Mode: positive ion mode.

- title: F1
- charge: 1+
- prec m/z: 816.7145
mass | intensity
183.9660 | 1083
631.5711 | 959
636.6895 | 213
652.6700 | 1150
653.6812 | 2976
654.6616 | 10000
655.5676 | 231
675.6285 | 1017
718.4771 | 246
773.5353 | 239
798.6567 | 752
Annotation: Ion formula probably C48H96NO8+. The selected precursor is its M+2 isotope peak. tR 64.0 min.

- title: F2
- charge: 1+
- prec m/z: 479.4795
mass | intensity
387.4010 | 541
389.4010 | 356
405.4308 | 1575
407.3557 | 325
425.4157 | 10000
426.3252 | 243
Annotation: Ion formula probably C32H63O2+. This scan alone may not settle the call. Much of the strong signal is not assigned to this ion. tR 63.6 min.

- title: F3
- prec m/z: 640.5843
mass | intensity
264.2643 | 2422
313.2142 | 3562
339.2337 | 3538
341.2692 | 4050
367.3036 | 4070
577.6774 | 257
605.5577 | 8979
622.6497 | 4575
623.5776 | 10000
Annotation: Ion formula probably C39H78NO5+. Much of the strong signal is not assigned to this ion. tR 63.3 min.

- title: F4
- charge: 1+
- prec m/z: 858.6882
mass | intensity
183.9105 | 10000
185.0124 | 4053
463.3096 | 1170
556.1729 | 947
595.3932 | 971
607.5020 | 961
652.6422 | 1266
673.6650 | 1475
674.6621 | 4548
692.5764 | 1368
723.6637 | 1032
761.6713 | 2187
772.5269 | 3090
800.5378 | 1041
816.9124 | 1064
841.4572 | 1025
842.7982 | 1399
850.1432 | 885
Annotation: Ion formula probably C49H97NO8P+. This scan alone may not settle the call. tR 63.8 min.

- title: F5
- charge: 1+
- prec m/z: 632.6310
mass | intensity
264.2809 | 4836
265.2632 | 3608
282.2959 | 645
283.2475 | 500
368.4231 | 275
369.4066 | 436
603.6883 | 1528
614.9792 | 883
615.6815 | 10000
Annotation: Composition C42H82NO2+; not identified further. This scan alone may not settle the call. Much of the strong signal is not assigned to this ion. tR 63.3 min.

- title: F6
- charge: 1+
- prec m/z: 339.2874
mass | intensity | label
93.0697 | 399 | C7H9+
95.0853 | 1537 | C7H11+
97.0646 | 245 | C6H9O+
97.1010 | 1215 | C7H13+
107.0853 | 457 | C8H11+
109.1009 | 1050 | C8H13+
111.0803 | 271 | C7H11O+
111.1166 | 561 | C8H15+
121.1008 | 1232 | C9H13+
123.1165 | 461 | C9H15+
125.0957 | 271 | C8H13O+
135.1164 | 1135 | C10H15+
139.1111 | 283 | C9H15O+
149.1320 | 631 | C11H17+
163.1475 | 326 | C12H19+
247.2412 | 520 | C18H31+ loss of C3H8O3
265.2516 | 599 | C18H33O+ loss of C3H6O2
339.2885 | 10000 | C21H39O3+ precursor
Annotation: Ion C21H39O3+, likely [M+H-H2O]+ of C21H40O4; structure open. (p = 0.84). tR 63.6 min.

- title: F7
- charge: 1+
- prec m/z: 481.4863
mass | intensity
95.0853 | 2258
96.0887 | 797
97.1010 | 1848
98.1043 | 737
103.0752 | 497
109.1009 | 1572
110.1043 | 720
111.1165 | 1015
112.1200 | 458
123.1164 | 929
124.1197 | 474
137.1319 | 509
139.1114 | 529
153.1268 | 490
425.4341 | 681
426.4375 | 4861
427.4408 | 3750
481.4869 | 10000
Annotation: Low-mass fragments fit 139.1114 C9H15O+, 137.1319 C10H17+, 123.1164 C9H15+, 111.1165 C8H15+, 109.1009 C8H13+, 103.0752 C5H11O2+, 97.1010 C7H13+, 95.0853 C7H11+. tR 63.7 min.

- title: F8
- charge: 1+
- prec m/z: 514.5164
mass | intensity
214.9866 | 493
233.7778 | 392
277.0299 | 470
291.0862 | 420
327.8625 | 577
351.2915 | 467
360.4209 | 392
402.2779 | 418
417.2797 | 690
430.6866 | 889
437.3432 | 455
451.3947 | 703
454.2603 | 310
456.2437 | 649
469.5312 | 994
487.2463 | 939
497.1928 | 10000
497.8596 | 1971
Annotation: Ion formula probably C32H68NO3+. This scan alone may not settle the call. Much of the strong signal is not assigned to this ion. tR 63.7 min.

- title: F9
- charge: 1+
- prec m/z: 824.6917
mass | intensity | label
264.2191 | 245 | 
398.3728 | 203 | 
632.6492 | 536 | 
644.6445 | 10000 | 
645.3339 | 327 | 
646.6564 | 1001 | 
662.6320 | 4604 | C47H82O+•
Annotation: Composition C49H94NO8+; not identified further. This scan alone may not settle the call. (p = 0.98). tR 63.7 min.

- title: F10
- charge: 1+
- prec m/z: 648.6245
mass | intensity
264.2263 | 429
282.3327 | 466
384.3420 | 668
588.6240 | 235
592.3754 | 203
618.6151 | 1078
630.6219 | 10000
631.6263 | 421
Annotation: Composition C42H82NO3+; not identified further. This scan alone may not settle the call. tR 63.6 min.

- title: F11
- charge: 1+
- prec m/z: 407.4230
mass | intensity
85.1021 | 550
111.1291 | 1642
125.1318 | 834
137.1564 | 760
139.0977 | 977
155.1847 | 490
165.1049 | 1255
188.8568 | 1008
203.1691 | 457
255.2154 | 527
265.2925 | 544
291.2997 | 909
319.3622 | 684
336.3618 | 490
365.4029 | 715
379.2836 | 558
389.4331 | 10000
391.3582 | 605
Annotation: Composition C28H55O+; not identified further. This scan alone may not settle the call. Much of the strong signal is not assigned to this ion. tR 63.8 min.

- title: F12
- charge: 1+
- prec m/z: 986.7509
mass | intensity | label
385.2461 | 370 | 
504.5075 | 214 | 
522.6257 | 400 | 
602.5142 | 10000 | C38H68NO4+
607.4880 | 605 | 
968.1298 | 461 | 
968.8020 | 3728 | 
Annotation: Ion formula probably C59H105NO8P+. This scan alone may not settle the call. (p = 0.70). tR 63.8 min.

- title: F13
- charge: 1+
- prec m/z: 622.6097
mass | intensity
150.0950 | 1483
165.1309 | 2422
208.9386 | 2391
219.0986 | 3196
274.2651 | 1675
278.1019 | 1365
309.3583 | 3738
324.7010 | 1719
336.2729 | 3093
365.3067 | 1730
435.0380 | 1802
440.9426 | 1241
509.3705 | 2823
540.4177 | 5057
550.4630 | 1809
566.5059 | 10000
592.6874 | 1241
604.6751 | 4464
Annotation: Ion formula probably C40H80NO3+. This scan alone may not settle the call. tR 63.7 min.

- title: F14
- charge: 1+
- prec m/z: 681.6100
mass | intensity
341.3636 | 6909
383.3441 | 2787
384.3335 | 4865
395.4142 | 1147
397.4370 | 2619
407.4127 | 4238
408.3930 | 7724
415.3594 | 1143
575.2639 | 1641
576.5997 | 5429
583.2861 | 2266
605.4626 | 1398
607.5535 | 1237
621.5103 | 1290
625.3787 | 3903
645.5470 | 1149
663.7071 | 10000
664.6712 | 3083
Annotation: Ion formula probably C41H81N2O5+. This scan alone may not settle the call. tR 63.5 min.

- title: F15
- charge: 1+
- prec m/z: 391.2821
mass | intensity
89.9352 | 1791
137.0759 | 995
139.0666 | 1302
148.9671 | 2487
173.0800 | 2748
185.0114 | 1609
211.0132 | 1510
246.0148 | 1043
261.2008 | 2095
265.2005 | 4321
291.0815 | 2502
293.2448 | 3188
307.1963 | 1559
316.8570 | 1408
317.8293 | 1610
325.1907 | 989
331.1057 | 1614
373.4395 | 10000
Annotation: Composition C24H39O4+; not identified further. This scan alone may not settle the call. Much of the strong signal is not assigned to this ion. tR 63.6 min.

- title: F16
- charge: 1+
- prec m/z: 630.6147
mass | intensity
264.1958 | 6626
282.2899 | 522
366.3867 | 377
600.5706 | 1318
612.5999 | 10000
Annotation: Composition C42H80NO2+; not identified further. This scan alone may not settle the call. tR 64.0 min.

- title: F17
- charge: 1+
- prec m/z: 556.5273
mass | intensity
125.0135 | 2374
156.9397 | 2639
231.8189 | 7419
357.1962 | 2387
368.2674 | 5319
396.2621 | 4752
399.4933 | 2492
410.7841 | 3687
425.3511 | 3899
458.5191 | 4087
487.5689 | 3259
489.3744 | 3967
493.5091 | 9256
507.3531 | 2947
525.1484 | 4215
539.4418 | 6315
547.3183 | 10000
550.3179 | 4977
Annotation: Ion formula probably C34H70NO4+. This scan alone may not settle the call. Much of the strong signal is not assigned to this ion. tR 63.3 min.

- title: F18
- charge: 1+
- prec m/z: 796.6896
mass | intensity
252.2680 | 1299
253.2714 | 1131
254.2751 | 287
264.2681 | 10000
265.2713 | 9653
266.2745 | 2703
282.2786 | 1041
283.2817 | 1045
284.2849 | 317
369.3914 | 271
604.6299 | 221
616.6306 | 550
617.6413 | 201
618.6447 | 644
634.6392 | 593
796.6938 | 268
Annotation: Ion formula probably C48H92NO7+. The selected precursor is its M+2 isotope peak. tR 63.2 min.

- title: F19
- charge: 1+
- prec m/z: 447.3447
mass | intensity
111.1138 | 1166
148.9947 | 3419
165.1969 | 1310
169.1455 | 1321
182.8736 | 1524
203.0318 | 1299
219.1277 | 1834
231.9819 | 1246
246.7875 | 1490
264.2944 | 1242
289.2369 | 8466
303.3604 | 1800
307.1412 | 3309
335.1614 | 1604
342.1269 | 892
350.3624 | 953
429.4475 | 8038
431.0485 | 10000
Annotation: Ion formula probably C28H47O4+. Much of the strong signal is not assigned to this ion. tR 63.8 min.

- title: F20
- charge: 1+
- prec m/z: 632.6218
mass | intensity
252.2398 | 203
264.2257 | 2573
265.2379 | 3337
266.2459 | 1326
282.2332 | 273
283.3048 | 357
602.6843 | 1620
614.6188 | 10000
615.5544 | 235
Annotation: Ion formula probably C42H80NO2+. The selected precursor is its M+2 isotope peak. tR 63.8 min.

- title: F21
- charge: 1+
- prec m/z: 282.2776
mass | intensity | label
95.0854 | 913 | C7H11+
97.1011 | 1445 | C7H13+
100.0756 | 558 | C5H10NO+
109.1010 | 724 | C8H13+
111.0803 | 544 | C7H11O+
111.1167 | 1024 | C8H15+
114.0911 | 1046 | C6H12NO+
121.1009 | 795 | C9H13+
123.1166 | 504 | C9H15+
128.1067 | 875 | C7H14NO+
135.1165 | 1137 | C10H15+
142.1223 | 578 | C8H16NO+
149.1322 | 999 | C11H17+
163.1477 | 644 | 
177.1633 | 500 | 
247.2415 | 3174 | C18H31+ loss of H2O + NH3
265.2520 | 2834 | C18H33O+ loss of NH3
282.2786 | 10000 | C18H36NO+ precursor
Annotation: A weak lead: FA 18:1 amide, C18H35NO, [M+H]+. (p = 0.53). tR 63.5 min.

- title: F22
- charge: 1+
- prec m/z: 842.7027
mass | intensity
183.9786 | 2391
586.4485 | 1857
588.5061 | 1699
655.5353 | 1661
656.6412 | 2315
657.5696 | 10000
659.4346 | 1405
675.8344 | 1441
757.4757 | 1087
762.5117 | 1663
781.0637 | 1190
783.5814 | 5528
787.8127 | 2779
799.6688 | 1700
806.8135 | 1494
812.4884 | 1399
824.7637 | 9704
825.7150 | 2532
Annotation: Ion formula probably C49H96NO9+. Another ion of the same compound would help confirm this. tR 63.6 min.

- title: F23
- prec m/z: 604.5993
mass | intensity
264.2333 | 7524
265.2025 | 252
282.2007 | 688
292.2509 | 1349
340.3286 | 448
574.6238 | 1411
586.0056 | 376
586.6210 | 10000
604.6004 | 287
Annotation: Ion formula probably C40H78NO2+. This scan alone may not settle the call. Much of the strong signal is not assigned to this ion. tR 63.7 min.

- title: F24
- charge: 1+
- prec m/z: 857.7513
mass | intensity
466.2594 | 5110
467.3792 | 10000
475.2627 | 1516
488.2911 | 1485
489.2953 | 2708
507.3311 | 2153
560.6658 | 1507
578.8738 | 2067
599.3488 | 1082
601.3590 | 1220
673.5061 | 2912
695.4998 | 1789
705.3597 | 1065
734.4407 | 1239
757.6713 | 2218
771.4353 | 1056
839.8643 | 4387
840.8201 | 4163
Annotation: Ion formula probably C50H101N2O8+. This scan alone may not settle the call. tR 63.4 min.

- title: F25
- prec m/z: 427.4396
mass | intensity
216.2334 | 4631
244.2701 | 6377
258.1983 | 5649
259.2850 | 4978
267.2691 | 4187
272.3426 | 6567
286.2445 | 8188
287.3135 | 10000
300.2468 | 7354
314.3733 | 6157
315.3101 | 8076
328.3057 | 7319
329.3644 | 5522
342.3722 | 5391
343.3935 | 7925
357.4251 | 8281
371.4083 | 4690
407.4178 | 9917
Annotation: Not annotated. tR 63.8 min.

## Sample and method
Species: Mus musculus
Mass spectrometer: LTQ Orbitrap Velos
Preparation in this study: MPLEx chloroform/methanol extraction of homogenized cortex, lipid phase analysed by reversed-phase LC-MS/MS (C18 HSS T3 150 mm column), positive mode, LTQ Orbitrap Velos.
Extract: MPLEx chloroform/methanol, lipid phase
Method: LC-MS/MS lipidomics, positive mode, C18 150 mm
Treatment: wild-type West Nile virus
Strain: C57BL/6J
Material: brain cortex
Time: 6 days
Study: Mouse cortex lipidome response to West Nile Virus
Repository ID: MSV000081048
